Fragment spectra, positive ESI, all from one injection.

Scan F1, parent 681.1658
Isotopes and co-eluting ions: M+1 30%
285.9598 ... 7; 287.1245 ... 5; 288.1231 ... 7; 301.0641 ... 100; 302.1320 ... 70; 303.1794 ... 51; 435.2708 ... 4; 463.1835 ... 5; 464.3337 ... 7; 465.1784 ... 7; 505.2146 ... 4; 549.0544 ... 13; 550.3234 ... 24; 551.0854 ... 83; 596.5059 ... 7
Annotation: Ion formula probably C30H33O18+. Retention 2995 s. CE 35.

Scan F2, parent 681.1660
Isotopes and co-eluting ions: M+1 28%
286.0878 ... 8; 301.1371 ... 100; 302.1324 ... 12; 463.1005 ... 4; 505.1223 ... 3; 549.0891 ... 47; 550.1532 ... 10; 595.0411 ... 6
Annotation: Ion formula probably C30H33O18+. This scan alone may not settle the call. Much of the strong signal is not assigned to this ion. Retention 2997 s. CE 35.

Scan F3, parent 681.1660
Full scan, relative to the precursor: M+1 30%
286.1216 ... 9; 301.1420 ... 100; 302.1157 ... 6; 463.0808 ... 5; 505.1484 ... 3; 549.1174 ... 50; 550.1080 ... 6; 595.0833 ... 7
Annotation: Ion formula probably C30H33O18+. This scan alone may not settle the call. Retention 2998 s. CE 35.

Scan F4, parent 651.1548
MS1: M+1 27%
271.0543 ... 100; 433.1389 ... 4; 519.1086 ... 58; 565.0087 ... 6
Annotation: Formula candidates: C23H32N4O16P+ (score 0.14, explains 91%). Retention 3005 s. CE 35.

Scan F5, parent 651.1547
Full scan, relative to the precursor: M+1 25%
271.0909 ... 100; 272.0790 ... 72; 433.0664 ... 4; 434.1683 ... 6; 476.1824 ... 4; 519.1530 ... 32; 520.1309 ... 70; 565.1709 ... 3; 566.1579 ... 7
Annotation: Formula candidates: C37H26F3N2O4S+ (score 0.23, explains 98%). Retention 3009 s. CE 35.

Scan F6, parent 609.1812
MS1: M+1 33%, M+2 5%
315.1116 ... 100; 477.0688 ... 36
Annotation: Ion formula probably C28H33O15+. This scan alone may not settle the call. Much of the strong signal is not assigned to this ion. Retention 3010 s. CE 35.

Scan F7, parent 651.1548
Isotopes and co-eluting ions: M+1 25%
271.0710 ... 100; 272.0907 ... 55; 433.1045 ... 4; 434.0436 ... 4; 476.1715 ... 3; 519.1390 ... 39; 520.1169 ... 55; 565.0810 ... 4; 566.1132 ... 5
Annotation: Formula candidates: C23H32N4O16P+ (score 0.08, explains 95%). Retention 3011 s. CE 35.

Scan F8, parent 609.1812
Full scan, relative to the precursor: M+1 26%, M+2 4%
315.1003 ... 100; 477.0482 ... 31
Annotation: Ion formula probably C28H33O15+. This scan alone may not settle the call. Retention 3011 s. CE 35.
Ranked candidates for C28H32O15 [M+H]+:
- Diosmin, COc1ccc(-c2cc(=O)c3c(O)cc(OC4OC(COC5OC(C)C(O)C(O)C5O)C(O)C(O)C4O)cc3o2)cc1O 0.21
- other 0.79

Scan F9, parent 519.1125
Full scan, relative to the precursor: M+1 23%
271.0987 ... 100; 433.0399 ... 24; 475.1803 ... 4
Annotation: Ion formula probably C24H23O13+. This scan alone may not settle the call. Retention 3012 s. CE 35.

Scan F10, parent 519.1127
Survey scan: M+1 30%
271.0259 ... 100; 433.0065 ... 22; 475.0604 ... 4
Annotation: Ion formula probably C24H23O13+. This scan alone may not settle the call. Retention 3013 s. CE 35.

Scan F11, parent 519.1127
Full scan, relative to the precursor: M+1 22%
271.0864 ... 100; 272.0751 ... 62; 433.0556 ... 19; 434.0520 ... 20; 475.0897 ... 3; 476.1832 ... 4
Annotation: Ion formula probably C24H23O13+. This scan alone may not settle the call. Retention 3015 s. CE 35.

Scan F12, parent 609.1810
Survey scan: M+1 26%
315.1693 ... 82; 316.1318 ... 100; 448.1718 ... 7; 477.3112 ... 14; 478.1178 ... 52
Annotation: Ion formula probably C28H33O15+. This scan alone may not settle the call. Much of the strong signal is not assigned to this ion. Retention 3017 s. CE 35.

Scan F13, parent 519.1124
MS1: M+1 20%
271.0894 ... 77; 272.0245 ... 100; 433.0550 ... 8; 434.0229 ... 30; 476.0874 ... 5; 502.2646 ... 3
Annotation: Formula candidates: C18H24N4O12P+ (score 0.09, explains 87%). Retention 3018 s. CE 35.

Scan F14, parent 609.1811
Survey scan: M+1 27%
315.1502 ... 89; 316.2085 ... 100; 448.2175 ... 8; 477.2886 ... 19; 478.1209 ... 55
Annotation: Ion formula probably C28H33O15+. This scan alone may not settle the call. Much of the strong signal is not assigned to this ion. Retention 3019 s. CE 35.

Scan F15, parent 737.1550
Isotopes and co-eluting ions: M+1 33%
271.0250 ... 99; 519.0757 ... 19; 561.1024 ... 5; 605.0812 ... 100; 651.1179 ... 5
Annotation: Formula candidates: C26H34N4O19P+ (score 0.11, explains 93%). Retention 3022 s. CE 35.

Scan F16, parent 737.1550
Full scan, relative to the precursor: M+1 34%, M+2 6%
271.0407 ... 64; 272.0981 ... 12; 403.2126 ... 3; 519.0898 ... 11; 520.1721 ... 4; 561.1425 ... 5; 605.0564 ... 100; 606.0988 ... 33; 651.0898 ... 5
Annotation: Formula candidates: C24H39N2O20P2+ (score 0.14, explains 100%). Retention 3030 s. CE 35.

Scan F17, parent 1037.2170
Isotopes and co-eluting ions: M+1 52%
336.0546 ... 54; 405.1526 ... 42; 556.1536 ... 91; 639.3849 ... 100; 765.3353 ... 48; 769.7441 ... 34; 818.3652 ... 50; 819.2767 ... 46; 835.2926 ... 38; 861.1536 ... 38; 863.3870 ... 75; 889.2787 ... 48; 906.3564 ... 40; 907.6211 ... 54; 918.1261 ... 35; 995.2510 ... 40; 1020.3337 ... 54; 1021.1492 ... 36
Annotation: Ion formula probably C48H45O26+. Much of the strong signal is not assigned to this ion. Retention 3033 s. CE 35.

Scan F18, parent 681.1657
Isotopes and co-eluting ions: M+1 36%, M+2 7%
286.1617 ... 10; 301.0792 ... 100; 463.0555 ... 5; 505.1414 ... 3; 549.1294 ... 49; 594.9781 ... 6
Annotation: Ion formula probably C30H33O18+. This scan alone may not settle the call. Retention 3038 s. CE 35.

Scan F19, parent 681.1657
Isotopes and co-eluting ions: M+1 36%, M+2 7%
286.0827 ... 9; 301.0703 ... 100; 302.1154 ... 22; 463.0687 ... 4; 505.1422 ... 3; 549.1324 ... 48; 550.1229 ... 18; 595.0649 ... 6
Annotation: Ion formula probably C30H33O18+. Retention 3038 s. CE 35.

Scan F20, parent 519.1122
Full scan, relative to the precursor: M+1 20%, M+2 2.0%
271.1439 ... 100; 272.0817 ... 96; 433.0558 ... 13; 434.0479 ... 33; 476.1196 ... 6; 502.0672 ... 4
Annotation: Formula candidates: C18H24N4O12P+ (score 0.30, explains 87%). Retention 3039 s. CE 35.

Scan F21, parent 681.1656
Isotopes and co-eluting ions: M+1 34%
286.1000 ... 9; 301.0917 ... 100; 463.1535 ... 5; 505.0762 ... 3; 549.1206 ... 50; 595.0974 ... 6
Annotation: Ion formula probably C30H33O18+. This scan alone may not settle the call. Retention 3040 s. CE 35.
Ranked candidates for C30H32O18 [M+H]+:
- Chrysoeriol 7-O-(6''-malonyl-apiosyl-glucoside), COc1cc(-c2cc(=O)c3c(O)cc(OC4OC(COC(=O)CC(=O)O)C(O)C(O)C4OC4OCC(O)(CO)C4O)cc3o2)ccc1O 0.10
- other 0.90

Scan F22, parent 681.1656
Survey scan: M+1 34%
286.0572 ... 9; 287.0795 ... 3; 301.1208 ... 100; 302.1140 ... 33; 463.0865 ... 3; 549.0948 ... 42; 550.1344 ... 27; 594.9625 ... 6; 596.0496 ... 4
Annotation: Ion formula probably C30H33O18+. This scan alone may not settle the call. Retention 3040 s. CE 35.

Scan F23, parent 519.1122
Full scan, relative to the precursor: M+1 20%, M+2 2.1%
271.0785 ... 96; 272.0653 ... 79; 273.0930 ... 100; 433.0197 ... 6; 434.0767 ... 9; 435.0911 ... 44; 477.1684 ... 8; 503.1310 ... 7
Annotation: Formula candidates: C18H24N4O12P+ (score 0.17, explains 81%). Retention 3045 s. CE 35.

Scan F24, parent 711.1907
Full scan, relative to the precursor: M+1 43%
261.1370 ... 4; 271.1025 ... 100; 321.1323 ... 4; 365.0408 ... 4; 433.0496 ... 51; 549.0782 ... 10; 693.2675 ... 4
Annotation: Formula candidates: C34H32N4NaO12+ (score 0.13, explains 89%). Retention 3051 s. CE 35.

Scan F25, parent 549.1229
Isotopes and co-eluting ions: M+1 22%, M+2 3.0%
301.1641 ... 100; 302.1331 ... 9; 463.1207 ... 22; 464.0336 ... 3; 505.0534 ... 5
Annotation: Formula candidates: C23H26NaO14+ (score 0.20, explains 84%). Retention 3055 s. CE 35.

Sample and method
Listed for the study as a whole: Petroselinum crispum, blank sample
Mass spectrometer: LTQ-FT (Thermo Fisher Scientific)
Sample metadata: cultivar: Paramount; organism: Petroselinum crispum; tissue: shoot
Study: LC-MS analysis of parsley
Repository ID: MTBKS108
